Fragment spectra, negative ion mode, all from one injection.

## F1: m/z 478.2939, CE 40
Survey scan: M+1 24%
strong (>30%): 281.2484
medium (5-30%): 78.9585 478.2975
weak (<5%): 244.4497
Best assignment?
Tentatively the lipid LPE 18:1 (C23H46NO7P, [M-H]-). Confidence 0.56. Elutes at 13.5 min.
Annotated peaks: m/z 78.9585 O3P- | m/z 281.2484 C18H33O2- loss of C5H12NO5P | m/z 478.2975 precursor

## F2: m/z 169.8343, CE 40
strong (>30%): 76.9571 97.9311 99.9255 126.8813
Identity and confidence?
Reads as inorganic or metal-containing ion. Confidence 0.65. Elutes at 13.0 min.

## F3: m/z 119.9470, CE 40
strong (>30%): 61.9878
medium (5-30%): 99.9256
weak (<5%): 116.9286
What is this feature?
Reads as inorganic or metal-containing ion. Confidence 0.65. The spectrum may be mixed. Elutes at 12.5 min.

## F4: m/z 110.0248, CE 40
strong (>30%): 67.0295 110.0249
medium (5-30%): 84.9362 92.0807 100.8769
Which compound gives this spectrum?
Ion formula C5H4NO2-; adduct and structure open. Much of the strong signal is not assigned to this ion. Elutes at 12.8 min.

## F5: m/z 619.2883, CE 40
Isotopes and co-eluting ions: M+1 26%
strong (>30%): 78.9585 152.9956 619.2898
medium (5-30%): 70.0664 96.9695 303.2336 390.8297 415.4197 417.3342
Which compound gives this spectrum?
Probably LPI 20:4, C29H49O12P, as [M-H]-. Confidence 0.84. Elutes at 12.8 min.
Annotated peaks: m/z 78.9585 O3P- | m/z 96.9695 H2O4P- | m/z 152.9956 C3H6O5P- | m/z 303.2336 C20H31O2- | m/z 619.2898 precursor

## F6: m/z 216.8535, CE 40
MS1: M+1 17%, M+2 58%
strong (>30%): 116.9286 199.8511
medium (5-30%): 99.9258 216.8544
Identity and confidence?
Reads as inorganic or metal-containing ion. Confidence 0.80. Elutes at 13.4 min.

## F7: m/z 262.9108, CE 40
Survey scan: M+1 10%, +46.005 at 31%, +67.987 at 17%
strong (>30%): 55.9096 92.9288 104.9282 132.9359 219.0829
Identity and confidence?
Reads as inorganic or metal-containing ion. Confidence 0.65. Elutes at 11.7 min.

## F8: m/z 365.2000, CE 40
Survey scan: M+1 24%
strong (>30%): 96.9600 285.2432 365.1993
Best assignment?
Neutral losses: SO3 to 285.2432. Ranked ion formulas (unconfirmed): C17H33O6S- (77% of fragment height). If right, neutral C17H34O6S, [M-H]-. Assuming C17H33O6S-: fragment formulas: 285.2432 C17H33O3-, 96.9600 HO4S-. Elutes at 11.8 min.

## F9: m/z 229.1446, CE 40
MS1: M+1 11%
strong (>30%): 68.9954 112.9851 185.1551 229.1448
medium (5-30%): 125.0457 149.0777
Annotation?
Ion formula C12H21O4-; adduct and structure open. Elutes at 11.4 min.

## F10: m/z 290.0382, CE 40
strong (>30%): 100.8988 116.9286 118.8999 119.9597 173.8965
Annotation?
Reads as inorganic or metal-containing ion. Confidence 0.65. Elutes at 12.7 min.

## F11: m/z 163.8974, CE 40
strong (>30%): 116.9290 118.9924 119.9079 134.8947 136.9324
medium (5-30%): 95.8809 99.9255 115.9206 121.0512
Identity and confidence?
Reads as inorganic or metal-containing ion. Confidence 0.80. Elutes at 12.4 min.

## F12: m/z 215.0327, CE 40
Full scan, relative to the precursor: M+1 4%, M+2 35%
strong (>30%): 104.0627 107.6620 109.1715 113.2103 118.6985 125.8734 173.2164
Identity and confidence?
Ion formula probably C5H12O7P-. Much of the strong signal is not assigned to this ion. Elutes at 12.0 min.

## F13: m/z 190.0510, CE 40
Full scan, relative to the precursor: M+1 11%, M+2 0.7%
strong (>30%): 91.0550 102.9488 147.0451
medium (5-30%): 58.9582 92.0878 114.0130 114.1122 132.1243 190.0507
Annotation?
Neutral losses: HNCO to 147.0451. Elutes at 11.5 min.

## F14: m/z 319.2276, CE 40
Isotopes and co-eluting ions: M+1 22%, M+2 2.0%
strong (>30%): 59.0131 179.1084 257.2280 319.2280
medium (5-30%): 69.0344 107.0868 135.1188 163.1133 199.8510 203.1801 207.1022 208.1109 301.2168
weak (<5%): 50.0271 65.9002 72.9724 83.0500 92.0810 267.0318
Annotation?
Tentatively the lipid FA 20:4;O (C20H32O3, [M-H]-). Confidence 0.66. Elutes at 13.9 min.
Annotated peaks: m/z 59.0131 C2H3O2- | m/z 69.0344 C4H5O- | m/z 83.0500 C5H7O- | m/z 107.0868 C8H11- | m/z 135.1188 C10H15- loss of C10H16O3 | m/z 163.1133 C11H15O- loss of C9H16O2 | m/z 179.1084 C11H15O2- loss of C9H16O | m/z 203.1801 C15H23- loss of C5H8O3 | m/z 207.1022 C12H15O3- loss of C8H16 | m/z 257.2280 C19H29- loss of CH2O3 | m/z 301.2168 C20H29O2- loss of H2O | m/z 319.2280 precursor

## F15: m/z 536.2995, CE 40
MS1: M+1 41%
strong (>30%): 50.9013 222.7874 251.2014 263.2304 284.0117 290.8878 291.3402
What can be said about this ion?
Ion formula probably C25H47NO9P-. This ion alone may not settle the call. Much of the strong signal is not assigned to this ion. Elutes at 12.3 min.

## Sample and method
Organism: Canis lupus familiaris
Instrument: Thermo Q Exactive Orbitrap
Preparation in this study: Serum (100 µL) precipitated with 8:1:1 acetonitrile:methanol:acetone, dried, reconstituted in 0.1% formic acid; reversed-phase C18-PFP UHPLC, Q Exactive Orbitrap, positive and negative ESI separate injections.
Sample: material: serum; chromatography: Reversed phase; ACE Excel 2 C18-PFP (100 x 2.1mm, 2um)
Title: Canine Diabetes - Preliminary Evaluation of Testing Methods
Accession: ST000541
